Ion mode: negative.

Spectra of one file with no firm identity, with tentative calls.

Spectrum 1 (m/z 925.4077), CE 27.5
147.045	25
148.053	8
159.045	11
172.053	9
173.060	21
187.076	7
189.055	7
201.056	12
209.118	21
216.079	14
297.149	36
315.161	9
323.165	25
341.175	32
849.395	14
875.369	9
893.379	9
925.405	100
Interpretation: No annotation.

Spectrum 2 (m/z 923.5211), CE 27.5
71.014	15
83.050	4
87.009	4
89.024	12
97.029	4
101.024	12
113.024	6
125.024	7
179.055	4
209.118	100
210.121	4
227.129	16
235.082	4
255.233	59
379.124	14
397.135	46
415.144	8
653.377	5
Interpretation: Fragments with one fitting formula: 125.024 C6H5O3-, 113.024 C5H5O3-, 101.024 C4H5O3-, 89.024 C3H5O3-, 71.014 C3H3O2-.

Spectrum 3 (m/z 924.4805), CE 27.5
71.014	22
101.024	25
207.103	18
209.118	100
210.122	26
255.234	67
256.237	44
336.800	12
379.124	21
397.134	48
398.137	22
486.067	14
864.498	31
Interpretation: Fragments with one fitting formula: 101.024 C4H5O3-, 71.014 C3H3O2-.
